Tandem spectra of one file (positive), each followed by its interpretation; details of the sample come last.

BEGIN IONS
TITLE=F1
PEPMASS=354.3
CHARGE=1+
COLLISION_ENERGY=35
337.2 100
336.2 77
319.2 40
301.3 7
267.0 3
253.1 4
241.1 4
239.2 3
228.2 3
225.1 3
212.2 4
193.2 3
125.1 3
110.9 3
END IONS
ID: Best ion formula, uncertain: C22H44NO2+. This spectrum alone may not be enough to confirm it. Observed at 63.1 min.

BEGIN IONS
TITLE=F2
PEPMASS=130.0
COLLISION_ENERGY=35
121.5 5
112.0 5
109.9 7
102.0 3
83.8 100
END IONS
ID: Best ion formula, uncertain: C5H8NO3+. This spectrum alone may not be enough to confirm it. Observed at 68.9 min.

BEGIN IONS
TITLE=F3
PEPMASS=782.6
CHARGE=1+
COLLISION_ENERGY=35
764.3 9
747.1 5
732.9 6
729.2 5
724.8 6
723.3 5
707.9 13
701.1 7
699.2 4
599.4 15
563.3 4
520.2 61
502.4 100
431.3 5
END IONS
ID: A weak lead: PC 36:4, C44H80NO8P, [M+H]+. This spectrum alone may not be enough to confirm it. Confidence 0.53. Observed at 75.8 min.

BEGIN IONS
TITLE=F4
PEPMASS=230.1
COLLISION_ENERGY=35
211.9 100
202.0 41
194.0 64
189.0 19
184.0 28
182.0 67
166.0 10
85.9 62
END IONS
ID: Best ion formula, uncertain: C10H16NO5+. This spectrum alone may not be enough to confirm it. Observed at 78.1 min.

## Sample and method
Study organism: Solanum lycopersicum
Acquired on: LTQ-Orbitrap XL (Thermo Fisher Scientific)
Run details: organism: Solanum lycopersicum; dev stage: stage 1 fruit; tissue: fruit; isolate: KTP001
Data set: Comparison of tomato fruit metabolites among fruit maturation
